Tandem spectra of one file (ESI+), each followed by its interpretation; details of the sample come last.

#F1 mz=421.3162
421.316   7 [precursor];
376.259   100 [C21H34N3O3+ (loss of C2H7N)];
302.186   9;
293.185   5 [C16H25N2O3+];
292.202   4;
275.175   4 [C16H23N2O2+];
209.128   6 [C11H17N2O2+];
155.010   11;
98.984   6;
57.070   19 [C4H9+]
Annotation: Best ion formula, uncertain: C23H41N4O3+. (p = 0.67). Observed at 2.9 min.

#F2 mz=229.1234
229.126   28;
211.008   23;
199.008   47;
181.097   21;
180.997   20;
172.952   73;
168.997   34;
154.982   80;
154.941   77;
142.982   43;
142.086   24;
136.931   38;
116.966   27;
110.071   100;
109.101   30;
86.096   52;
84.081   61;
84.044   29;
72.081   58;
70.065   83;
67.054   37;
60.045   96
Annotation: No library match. No formula scored well. By mass alone: 110.071 C5H8N3+, 109.101 C8H13+, 70.065 C4H8N+, 67.054 C5H7+. Possible markers: 110.071 (histidine immonium), 70.065 (proline immonium). Observed at 0.6 min.

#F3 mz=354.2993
354.300   100 [precursor];
309.243   4;
308.294   23 [C20H38NO+ (loss of CH2O2)];
280.299   8 [C19H38N+ (loss of C2H2O3)];
277.217   9 [C18H29O2+ (loss of C3H11NO)];
184.073   2;
109.101   2 [C8H13+];
98.096   12 [C6H12N+];
97.101   4 [C7H13+];
95.085   6 [C7H11+];
86.096   2 [C5H12N+];
84.081   8 [C5H10N+];
83.085   4 [C6H11+];
81.070   9 [C6H9+];
79.054   2 [C6H7+];
71.085   4 [C5H11+];
70.065   3 [C4H8N+];
69.070   6 [C5H9+];
67.054   5 [C5H7+];
60.045   3 [C2H6NO+];
57.070   7 [C4H9+];
55.055   6 [C4H7+]
Annotation: A weak lead: FA 18:1 amide of alanine, C21H39NO3, [M+H]+. (p = 0.59). Observed at 3.2 min.

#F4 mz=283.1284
283.128   26 [precursor];
265.118   7 [C13H17N2O4+ (loss of H2O)];
237.123   9 [C12H17N2O3+ (loss of CH2O2)];
182.081   40 [C9H12NO3+];
165.054   20 [C9H9O3+];
151.061   5;
147.044   4 [C9H7O2+];
136.076   32 [C8H10NO+];
123.044   9 [C7H7O2+];
119.049   6 [C8H7O+];
91.054   3;
84.081   3;
84.044   5 [C4H6NO+];
81.070   3;
74.060   100 [C3H8NO+];
70.065   4 [C4H8N+];
69.070   5 [C5H9+];
58.065   4 [C3H8N+];
57.070   4;
56.050   18 [C3H6N+];
55.054   3
Annotation: Likely Thr-Tyr, CC(O)C(N)C(=O)NC(Cc1ccc(O)cc1)C(=O)O or a close isomer (C13H18N2O5, [M+H]+). Class: Carboxylic acids and derivatives. (p = 0.74). Observed at 0.6 min.
Ranked candidates for C13H18N2O5 [M+H]+: 74% Thr-Tyr, CC(O)C(N)C(=O)NC(Cc1ccc(O)cc1)C(=O)O | 26% none of these

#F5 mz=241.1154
241.117   100 [precursor];
184.970   5;
135.117   3;
128.032   31 [C3H7NNaO3+];
121.101   4 [C9H13+];
120.081   3 [C8H10N+];
109.102   3 [C8H13+];
97.101   3 [C7H13+];
95.085   7 [C7H11+];
93.070   5 [C7H9+];
86.096   4 [C5H12N+];
84.081   8 [C5H10N+];
84.044   11 [C4H6NO+];
83.085   5 [C6H11+];
81.070   8 [C6H9+];
79.054   5 [C6H7+];
72.081   4 [C4H10N+];
70.065   6 [C4H8N+];
69.070   8 [C5H9+];
67.054   6 [C5H7+];
57.070   4 [C4H9+];
55.054   6 [C4H7+]
Annotation: Likely formula C9H18N2O4 ([M+Na]+, ion C9H18N2NaO4+). Class: Carboxylic acids and derivatives. A better scan would help confirm this. (p = 0.84). Observed at 0.8 min.

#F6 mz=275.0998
275.100   100 [precursor];
200.919   3;
182.951   7;
182.908   3;
158.137   3;
128.032   14 [C3H7NNaO3+];
121.101   3 [C9H13+];
120.081   3 [C8H10N+];
98.060   11 [C5H8NO+];
97.065   17 [C6H9O+];
95.085   4 [C7H11+];
93.070   4 [C7H9+];
91.054   7 [C7H7+];
87.100   4;
86.096   13 [C5H12N+];
84.081   12 [C5H10N+];
84.044   7 [C4H6NO+];
81.070   7 [C6H9+];
72.081   3 [C4H10N+];
70.065   10 [C4H8N+];
56.965   7;
55.054   3 [C4H7+]
Annotation: Tentatively H-Phe-Ser-OH, NC(Cc1ccccc1)C(=O)NC(CO)C(=O)O or a related isomer (C12H16N2O4, [M+Na]+). Class: Carboxylic acids and derivatives. (p = 0.65). Observed at 1.2 min.
Ranked candidates for C12H16N2O4 [M+Na]+: 65% H-Phe-Ser-OH, NC(Cc1ccccc1)C(=O)NC(CO)C(=O)O | 35% none of these

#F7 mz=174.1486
174.149   100 [precursor];
159.068   7;
156.101   4;
156.065   5;
151.018   5;
146.080   4;
146.060   14;
133.007   14;
128.107   15;
128.070   13;
114.055   6;
91.054   4 [C7H7+ (loss of C2H13NO2)];
86.096   19;
86.060   6;
84.081   5;
84.044   8;
72.081   7;
69.070   6 [C5H9+];
60.081   35;
59.073   10;
58.065   19;
56.050   5
Annotation: Best ion formula, uncertain: C9H20NO2+. This ion alone may not settle the call. (p = 0.79). Observed at 0.6 min.

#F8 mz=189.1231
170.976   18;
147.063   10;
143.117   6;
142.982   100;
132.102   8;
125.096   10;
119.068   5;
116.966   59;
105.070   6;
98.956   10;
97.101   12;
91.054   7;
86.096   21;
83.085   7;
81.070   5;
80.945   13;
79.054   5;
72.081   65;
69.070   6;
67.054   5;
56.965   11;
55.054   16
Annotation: Likely formula C8H16N2O3 ([M+H]+, ion C8H17N2O3+). Much of the strong signal is not assigned to this ion. Observed at 1.9 min.

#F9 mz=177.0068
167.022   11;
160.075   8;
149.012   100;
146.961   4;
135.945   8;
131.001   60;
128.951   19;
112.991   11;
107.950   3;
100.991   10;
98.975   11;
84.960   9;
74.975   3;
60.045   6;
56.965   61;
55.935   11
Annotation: Reads as inorganic or metal-containing ion. (p = 0.80). Observed at 0.7 min.

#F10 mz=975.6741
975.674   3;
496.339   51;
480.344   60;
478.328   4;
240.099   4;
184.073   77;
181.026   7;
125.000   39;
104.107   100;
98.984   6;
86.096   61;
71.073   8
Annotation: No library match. No formula scored well. By mass alone: 104.107 C5H14NO+, 86.096 C5H12N+. Possible markers: 104.107 (choline). Observed at 3.0 min.

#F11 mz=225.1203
225.121   100 [precursor];
206.977   21;
197.128   11;
196.904   8;
151.062   9;
134.096   6 [C9H12N+ (loss of H6NNaO3)];
127.039   5 [C6H7O3+ (loss of C3H11N2Na)];
116.966   8;
112.037   13 [C3H7NNaO2+];
109.101   6 [C8H13+];
95.085   11 [C7H11+];
91.054   5 [C7H7+];
86.096   25 [C5H12N+];
84.081   11 [C5H10N+];
84.044   19 [C4H6NO+];
83.086   6 [C6H11+];
81.070   12 [C6H9+];
81.033   7 [C5H5O+];
70.065   7 [C4H8N+];
69.070   7 [C5H9+];
67.054   10 [C5H7+];
55.055   8 [C4H7+]
Annotation: Likely formula C9H18N2O3 ([M+Na]+, ion C9H18N2NaO3+). A better scan would help confirm this. (p = 0.79). Observed at 0.9 min.

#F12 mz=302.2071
171.112   24 [C8H15N2O2+];
143.118   85 [C7H15N2O+];
132.102   13 [C6H14NO2+];
86.096   100 [C5H12N+];
75.055   14 [C2H7N2O+];
72.081   7 [C4H10N+];
69.070   7 [C5H9+]
Annotation: Tentatively Gly-Leu-Ile, CCC(C)C(NC(=O)C(CC(C)C)NC(=O)CN)C(=O)O or a related isomer (C14H27N3O4, [M+H]+). (p = 0.50). Observed at 2.4 min.
Ranked candidates for C14H27N3O4 [M+H]+: 17% Gly-Ile-Ile, CCC(C)C(NC(=O)C(NC(=O)CN)C(C)CC)C(=O)O | 5% Gly-Leu-Ile, CCC(C)C(NC(=O)C(CC(C)C)NC(=O)CN)C(=O)O | 4% Gly-Ile-Leu, CCC(C)C(NC(=O)CN)C(=O)NC(CC(C)C)C(=O)O | 74% none of these

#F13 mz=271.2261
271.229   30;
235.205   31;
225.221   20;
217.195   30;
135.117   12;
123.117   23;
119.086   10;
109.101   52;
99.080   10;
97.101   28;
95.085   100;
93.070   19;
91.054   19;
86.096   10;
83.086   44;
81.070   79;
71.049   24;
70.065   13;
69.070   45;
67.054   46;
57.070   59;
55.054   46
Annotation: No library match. No formula scored well. Losses from the precursor: 2 H2O to 235.205, CH2O2 to 225.221, 3 H2O to 217.195. By mass alone: 123.117 C9H15+, 109.101 C8H13+, 99.080 C6H11O+, 97.101 C7H13+, 95.085 C7H11+, 83.086 C6H11+, 81.070 C6H9+, 71.049 C4H7O+, 70.065 C4H8N+, 69.070 C5H9+, 67.054 C5H7+, 57.070 C4H9+, 55.054 C4H7+. Observed at 3.1 min.

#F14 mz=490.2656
490.266   10 [precursor];
344.196   6 [C19H26N3O3+];
246.145   8 [C10H20N3O4+];
245.128   10 [C14H17N2O2+];
217.133   13 [C13H17N2O+];
147.076   8 [C5H11N2O3+];
130.050   7 [C5H8NO3+];
129.102   13 [C6H13N2O+];
120.081   16 [C8H10N+];
110.071   13 [C5H8N3+];
102.055   4 [C4H8NO2+];
87.100   3;
86.096   44 [C5H12N+];
84.081   18 [C5H10N+];
84.044   14 [C4H6NO+];
74.060   3;
72.081   24 [C4H10N+];
71.068   5;
70.065   100 [C4H8N+];
60.045   4;
56.050   5 [C3H6N+]
Annotation: Likely formula C24H35N5O6 ([M+H]+, ion C24H36N5O6+). Class: Polypeptides. A better scan would help confirm this. (p = 0.92). Observed at 2.3 min.
Ranked candidates for C24H35N5O6 [M+H]+: 20% CC(C)C(NC(=O)C(Cc1ccccc1)NC(=O)C1CCCN1)C(=O)NC(CCC(N)=O)C(=O)O (in silico) | 80% none of these

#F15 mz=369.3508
369.349   100 [precursor];
324.325   92;
161.132   38 [C12H17+];
147.117   49 [C11H15+];
135.117   37 [C10H15+];
133.101   25 [C10H13+];
121.101   22 [C9H13+];
119.085   24 [C9H11+];
109.101   45 [C8H13+];
107.085   27 [C8H11+];
105.070   29 [C8H9+];
97.101   18 [C7H13+];
95.085   65 [C7H11+];
93.070   26 [C7H9+];
85.028   72;
83.085   26 [C6H11+];
81.070   61 [C6H9+];
71.085   25 [C5H11+];
69.070   23 [C5H9+];
67.054   30 [C5H7+];
57.070   35 [C4H9+];
55.054   17 [C4H7+]
Annotation: Composition C27H45+; not identified further. Class: Steroids and steroid derivatives. (p = 1.00). Observed at 3.0 min.
Ranked candidates: 18% Cholestan-3-One, CC(C)CCCC(C)C1CCC2C3CCC4CC(=O)CCC4(C)C3CCC12C as [M+H-H2O]+ | 7% 5-beta-cholestan-3-beta,6-beta-diol, CC(C)CCCC(C)C1CCC2C3CC(O)C4CC(O)CCC4(C)C3CCC12C as [M+H-2H2O]+ | 6% 5beta-cholestane-3alpha,7alpha-diol, CC(C)CCCC(C)C1CCC2C3C(O)CC4CC(O)CCC4(C)C3CCC12C as [M+H-2H2O]+ | 6% 5alpha-Hydroxycholesterol, CC(C)CCCC(C)C1CCC2C3CCC4(O)CC(O)CCC4(C)C3CCC12C as [M+H-2H2O]+ | 5% CC(C)CCCC(C)C1CCC2C3CCC4CC(O)CC(O)C4(C)C3CCC12C as [M+H-2H2O]+ | 58% none of these

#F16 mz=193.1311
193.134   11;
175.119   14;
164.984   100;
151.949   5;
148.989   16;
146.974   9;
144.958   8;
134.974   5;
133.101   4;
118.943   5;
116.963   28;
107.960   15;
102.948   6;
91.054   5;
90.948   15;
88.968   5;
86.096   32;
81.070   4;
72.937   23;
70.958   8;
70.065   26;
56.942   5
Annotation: Best ion formula, uncertain: C9H18N2NaO+. This ion alone may not settle the call. Much of the strong signal is not assigned to this ion. Observed at 0.8 min.

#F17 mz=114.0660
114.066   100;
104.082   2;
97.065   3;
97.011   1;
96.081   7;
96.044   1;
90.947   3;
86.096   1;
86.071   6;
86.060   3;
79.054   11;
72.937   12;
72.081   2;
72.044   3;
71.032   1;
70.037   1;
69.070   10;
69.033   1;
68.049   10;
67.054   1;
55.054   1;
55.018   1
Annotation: Composition C4H8N3O+; not identified further. Observed at 0.7 min.

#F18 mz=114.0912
114.091   100 [precursor];
104.082   1;
97.065   3 [C6H9O+ (loss of NH3)];
97.011   1;
96.081   7 [C6H10N+ (loss of H2O)];
90.948   3;
86.096   1 [C5H12N+ (loss of CO)];
86.071   6;
86.060   3 [C4H8NO+ (loss of C2H4)];
79.054   10 [C6H7+ (loss of H2O + NH3)];
72.937   12;
72.081   1 [C4H10N+ (loss of C2H2O)];
72.044   2 [C3H6NO+ (loss of C3H6)];
71.085   1 [C5H11+ (loss of HNCO)];
71.032   1;
70.037   1;
69.070   9 [C5H9+ (loss of CH3NO)];
69.033   1 [C4H5O+ (loss of C2H7N)];
68.050   10 [C4H6N+ (loss of C2H6O)];
67.054   1 [C5H7+ (loss of CH5NO)];
55.054   1 [C4H7+ (loss of C2H5NO)];
55.018   1 [C3H3O+ (loss of C3H9N)]
Annotation: [M+H]+ of C6H11NO; best candidate, uncertain: Caprolactam, OC1=NCCCCC1. (p = 0.53). Observed at 0.7 min.
Ranked candidates: 53% Caprolactam, OC1=NCCCCC1 as [M+H]+ | 4% Aminocaproic acid, NCCCCCC(=O)O as [M+H-H2O]+ | 43% none of these

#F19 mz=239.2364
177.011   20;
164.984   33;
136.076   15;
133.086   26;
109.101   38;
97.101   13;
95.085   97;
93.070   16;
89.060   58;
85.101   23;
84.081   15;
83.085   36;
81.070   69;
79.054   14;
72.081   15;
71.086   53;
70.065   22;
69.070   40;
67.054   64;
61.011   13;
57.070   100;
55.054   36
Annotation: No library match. No formula scored well. By mass alone: 109.101 C8H13+, 97.101 C7H13+, 95.085 C7H11+, 85.101 C6H13+, 83.085 C6H11+, 81.070 C6H9+, 71.086 C5H11+, 69.070 C5H9+, 67.054 C5H7+, 57.070 C4H9+, 55.054 C4H7+. Observed at 1.3 min.

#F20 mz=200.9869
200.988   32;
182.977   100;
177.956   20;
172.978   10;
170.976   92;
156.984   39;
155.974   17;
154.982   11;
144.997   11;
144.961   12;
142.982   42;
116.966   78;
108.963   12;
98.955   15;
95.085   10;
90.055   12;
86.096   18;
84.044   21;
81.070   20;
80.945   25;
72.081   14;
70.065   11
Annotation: Reads as inorganic or metal-containing ion. (p = 0.80). Observed at 2.0 min.

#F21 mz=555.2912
401.289   6 [C22H41O6+];
393.239   9 [C19H38O6P+];
370.339   7;
317.062   10 [C9H18O10P+];
313.273   75 [C19H37O3+];
239.237   8 [C16H31O+];
155.010   100 [C3H8O5P+];
109.101   8 [C8H13+];
98.984   89 [H4O4P+];
97.101   5 [C7H13+];
95.085   19 [C7H11+];
88.039   6;
85.101   10 [C6H13+];
83.085   9 [C6H11+];
81.070   15 [C6H9+];
81.033   7 [C5H5O+];
71.085   19 [C5H11+];
69.070   6 [C5H9+];
67.054   11 [C5H7+];
57.070   33 [C4H9+];
57.034   7 [C3H5O+];
55.054   6 [C4H7+]
Annotation: Likely the lipid LPI 16:0 (C25H49O12P, [M+H-H2O]+). (p = 0.90). Observed at 3.2 min.

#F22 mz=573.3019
393.239   4 [C19H38O6P+];
313.273   100 [C19H37O3+];
155.010   22 [C3H8O5P+];
109.101   4 [C8H13+];
104.107   6;
98.984   27 [H4O4P+];
95.085   12 [C7H11+];
85.101   9 [C6H13+];
83.085   6 [C6H11+];
81.070   9 [C6H9+];
81.034   4 [C5H5O+];
71.085   15 [C5H11+];
69.070   4 [C5H9+];
67.054   6 [C5H7+];
57.070   25 [C4H9+];
57.034   4 [C3H5O+];
55.055   4 [C4H7+]
Annotation: A weak lead: LPI 16:0, C25H49O12P, [M+H]+. (p = 0.61). Observed at 3.1 min.

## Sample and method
Instrument: Q Exactive
This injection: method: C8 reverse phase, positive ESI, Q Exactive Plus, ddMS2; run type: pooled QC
Title: Mice GIMap Stomach Positive
